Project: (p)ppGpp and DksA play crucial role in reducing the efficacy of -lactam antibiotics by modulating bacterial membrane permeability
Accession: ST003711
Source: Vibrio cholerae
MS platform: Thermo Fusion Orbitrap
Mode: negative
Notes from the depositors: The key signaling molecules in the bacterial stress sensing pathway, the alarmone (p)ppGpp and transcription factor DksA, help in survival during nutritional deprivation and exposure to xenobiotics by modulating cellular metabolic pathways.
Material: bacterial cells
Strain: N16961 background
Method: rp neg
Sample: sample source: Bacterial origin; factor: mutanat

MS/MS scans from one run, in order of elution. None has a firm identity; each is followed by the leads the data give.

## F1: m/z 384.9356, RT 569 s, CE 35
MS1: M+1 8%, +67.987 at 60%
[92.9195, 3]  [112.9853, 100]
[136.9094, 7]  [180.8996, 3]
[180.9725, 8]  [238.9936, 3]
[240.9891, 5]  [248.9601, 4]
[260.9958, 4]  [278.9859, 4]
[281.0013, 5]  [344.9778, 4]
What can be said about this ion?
Reads as salt cluster ion (C6O6F9Na2-). Confidence 0.96.

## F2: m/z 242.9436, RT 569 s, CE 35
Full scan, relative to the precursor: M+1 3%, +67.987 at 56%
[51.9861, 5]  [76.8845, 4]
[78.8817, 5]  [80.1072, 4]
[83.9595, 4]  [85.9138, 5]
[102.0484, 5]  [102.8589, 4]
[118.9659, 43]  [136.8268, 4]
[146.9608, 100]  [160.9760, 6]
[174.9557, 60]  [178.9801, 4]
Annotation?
Likely inorganic or metal-containing ion. This scan alone may not settle the call. Confidence 0.78.

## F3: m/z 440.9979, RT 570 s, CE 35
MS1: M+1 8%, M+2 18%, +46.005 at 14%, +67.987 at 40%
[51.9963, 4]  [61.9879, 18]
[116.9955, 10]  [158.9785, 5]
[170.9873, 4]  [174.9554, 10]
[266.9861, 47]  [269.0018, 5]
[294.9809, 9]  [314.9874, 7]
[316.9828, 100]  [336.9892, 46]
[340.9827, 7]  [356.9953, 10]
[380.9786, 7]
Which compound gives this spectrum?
Likely inorganic or metal-containing ion. Confidence 0.80.

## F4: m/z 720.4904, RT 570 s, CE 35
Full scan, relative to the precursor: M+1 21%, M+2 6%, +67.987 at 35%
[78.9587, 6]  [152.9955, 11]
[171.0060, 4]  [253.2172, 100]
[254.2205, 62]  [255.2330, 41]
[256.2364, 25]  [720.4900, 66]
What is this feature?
Tentative composition C38H72O10P-.

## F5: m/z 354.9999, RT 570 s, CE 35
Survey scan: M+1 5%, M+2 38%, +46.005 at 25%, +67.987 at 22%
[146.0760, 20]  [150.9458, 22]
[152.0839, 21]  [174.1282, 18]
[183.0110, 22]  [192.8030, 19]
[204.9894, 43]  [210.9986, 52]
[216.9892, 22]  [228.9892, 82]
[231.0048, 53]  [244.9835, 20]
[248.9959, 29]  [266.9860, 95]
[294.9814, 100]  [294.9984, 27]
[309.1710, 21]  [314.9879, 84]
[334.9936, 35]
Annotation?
Mass differences fit HF to 334.9936. No confident formula. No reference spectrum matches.

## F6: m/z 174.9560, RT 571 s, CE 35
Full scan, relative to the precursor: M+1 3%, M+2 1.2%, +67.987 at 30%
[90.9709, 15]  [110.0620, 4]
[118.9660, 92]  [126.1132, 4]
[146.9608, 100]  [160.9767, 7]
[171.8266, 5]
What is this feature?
Reads as calcium adduct ion (CaC3H3O6-). Confidence 0.89.

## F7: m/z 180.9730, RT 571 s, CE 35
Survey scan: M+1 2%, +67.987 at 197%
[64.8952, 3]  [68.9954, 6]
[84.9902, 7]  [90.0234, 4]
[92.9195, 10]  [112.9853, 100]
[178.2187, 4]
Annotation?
[M-H+HCOONa]- of C2HF3O2; best candidate, uncertain: Trifluoroacetic acid, O=C(O)C(F)(F)F. This ion alone may not settle the call. Confidence 0.67.
Fragment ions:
112.9853 = C2F3O2- (CHNaO2 lost)
84.9902 = CF3O- (C2HNaO3 lost)
68.9954 = CF3-

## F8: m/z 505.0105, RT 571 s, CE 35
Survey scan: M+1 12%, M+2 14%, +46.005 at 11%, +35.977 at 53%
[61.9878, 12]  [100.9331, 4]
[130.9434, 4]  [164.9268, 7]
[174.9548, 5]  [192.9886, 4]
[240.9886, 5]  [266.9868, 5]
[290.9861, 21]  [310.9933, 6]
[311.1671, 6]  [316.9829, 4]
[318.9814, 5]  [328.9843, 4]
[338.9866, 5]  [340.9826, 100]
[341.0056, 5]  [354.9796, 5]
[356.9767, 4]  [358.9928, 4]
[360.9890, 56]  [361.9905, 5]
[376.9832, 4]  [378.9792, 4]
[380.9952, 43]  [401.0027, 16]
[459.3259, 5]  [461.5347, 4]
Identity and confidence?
Likely inorganic or metal-containing ion. Confidence 0.80.

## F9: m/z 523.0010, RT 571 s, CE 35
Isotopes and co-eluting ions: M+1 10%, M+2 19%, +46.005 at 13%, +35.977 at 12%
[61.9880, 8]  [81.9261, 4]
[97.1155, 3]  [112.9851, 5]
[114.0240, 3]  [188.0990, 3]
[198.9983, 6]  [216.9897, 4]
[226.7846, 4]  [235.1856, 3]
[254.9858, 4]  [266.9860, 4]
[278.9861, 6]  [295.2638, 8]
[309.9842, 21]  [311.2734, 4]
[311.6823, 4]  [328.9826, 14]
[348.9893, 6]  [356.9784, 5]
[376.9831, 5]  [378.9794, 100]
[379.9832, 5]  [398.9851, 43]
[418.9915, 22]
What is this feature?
Likely inorganic or metal-containing ion. Confidence 0.80.

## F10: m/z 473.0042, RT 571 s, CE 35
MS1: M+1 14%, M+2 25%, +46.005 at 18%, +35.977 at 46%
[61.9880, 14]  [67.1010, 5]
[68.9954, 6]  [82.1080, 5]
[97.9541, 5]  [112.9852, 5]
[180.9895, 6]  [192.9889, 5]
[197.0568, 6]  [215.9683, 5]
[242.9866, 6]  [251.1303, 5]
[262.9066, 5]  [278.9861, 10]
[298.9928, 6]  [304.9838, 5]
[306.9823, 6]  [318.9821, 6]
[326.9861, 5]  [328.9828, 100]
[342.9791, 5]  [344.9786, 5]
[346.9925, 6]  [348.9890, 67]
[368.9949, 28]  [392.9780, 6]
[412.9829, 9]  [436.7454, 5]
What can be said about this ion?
Likely inorganic or metal-containing ion. This scan alone may not settle the call. Confidence 0.78.

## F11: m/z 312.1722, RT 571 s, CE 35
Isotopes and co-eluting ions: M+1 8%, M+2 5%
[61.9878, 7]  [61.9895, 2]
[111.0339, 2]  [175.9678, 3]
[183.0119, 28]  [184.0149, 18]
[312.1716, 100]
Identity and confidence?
Composition C17H27O3S-; not identified further. What was isolated is the M+1 isotope of that ion. Confidence 0.98.

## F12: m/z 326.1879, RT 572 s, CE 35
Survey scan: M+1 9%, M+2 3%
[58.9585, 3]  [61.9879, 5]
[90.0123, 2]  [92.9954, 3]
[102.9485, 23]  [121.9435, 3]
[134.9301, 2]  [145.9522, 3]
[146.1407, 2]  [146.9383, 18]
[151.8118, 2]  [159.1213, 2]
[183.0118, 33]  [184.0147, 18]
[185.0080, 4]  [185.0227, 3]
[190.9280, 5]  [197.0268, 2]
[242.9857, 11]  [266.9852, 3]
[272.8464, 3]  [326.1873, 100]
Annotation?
Composition C18H29O3S-; not identified further. What was isolated is the M+1 isotope of that ion.

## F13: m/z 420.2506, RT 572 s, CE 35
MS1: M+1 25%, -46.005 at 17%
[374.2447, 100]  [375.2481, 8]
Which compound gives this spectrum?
Tentative composition C22H34N3O5-. Likely class: Benzene and substituted derivatives. Confidence 0.82.
Fragment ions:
374.2447 = C21H32N3O3- (CH2O2 lost)

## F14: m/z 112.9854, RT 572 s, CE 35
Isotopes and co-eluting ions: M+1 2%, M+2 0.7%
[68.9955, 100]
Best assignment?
Likely Trifluoroacetic acid, O=C(O)C(F)(F)F (C2HF3O2, [M-H]-). Likely class: Carboxylic acids and derivatives. Confidence 0.81.
Ranked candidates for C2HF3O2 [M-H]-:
Trifluoroacetic acid, O=C(O)C(F)(F)F: 81%
not listed: 19%
Fragment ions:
68.9955 = CF3- (CO2 lost)

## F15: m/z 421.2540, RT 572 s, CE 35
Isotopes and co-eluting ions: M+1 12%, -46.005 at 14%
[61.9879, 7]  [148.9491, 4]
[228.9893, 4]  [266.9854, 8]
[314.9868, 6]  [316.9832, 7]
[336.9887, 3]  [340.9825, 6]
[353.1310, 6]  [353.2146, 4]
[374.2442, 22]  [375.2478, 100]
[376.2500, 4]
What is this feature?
Tentative composition C22H34N3O5-. What was isolated is the M+1 isotope of that ion.

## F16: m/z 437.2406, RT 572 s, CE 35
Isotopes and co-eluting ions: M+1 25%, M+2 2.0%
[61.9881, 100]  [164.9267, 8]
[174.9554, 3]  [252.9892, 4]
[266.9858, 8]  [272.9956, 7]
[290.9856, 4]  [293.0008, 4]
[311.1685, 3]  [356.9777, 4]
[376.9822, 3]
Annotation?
Formula candidates: C21H33N4O6-, score 0.14. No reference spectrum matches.

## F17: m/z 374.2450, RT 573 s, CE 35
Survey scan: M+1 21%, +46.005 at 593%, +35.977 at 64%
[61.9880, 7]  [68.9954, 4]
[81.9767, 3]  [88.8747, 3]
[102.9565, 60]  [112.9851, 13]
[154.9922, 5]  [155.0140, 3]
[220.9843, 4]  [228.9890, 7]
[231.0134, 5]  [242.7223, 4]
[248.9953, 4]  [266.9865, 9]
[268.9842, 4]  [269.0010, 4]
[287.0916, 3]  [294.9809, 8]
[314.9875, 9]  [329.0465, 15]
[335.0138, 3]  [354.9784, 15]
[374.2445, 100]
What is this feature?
Tentative composition C21H32N3O3-. This scan alone may not settle the call. Much of the strong signal is not assigned to this ion.

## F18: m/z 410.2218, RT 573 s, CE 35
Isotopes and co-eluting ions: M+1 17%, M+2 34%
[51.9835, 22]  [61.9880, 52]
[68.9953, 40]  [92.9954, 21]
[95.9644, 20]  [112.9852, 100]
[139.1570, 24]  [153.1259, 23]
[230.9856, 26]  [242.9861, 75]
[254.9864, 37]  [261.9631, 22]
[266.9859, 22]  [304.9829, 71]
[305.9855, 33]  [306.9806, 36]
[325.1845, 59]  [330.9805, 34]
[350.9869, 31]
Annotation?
Tentative composition C21H33ClN3O3-. This ion alone may not settle the call. Much of the strong signal is not assigned to this ion.

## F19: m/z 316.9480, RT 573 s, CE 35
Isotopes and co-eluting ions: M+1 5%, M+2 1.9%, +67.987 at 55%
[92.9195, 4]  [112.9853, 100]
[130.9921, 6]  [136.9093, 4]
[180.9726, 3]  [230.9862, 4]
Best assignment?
Likely inorganic or metal-containing ion. Confidence 0.80.
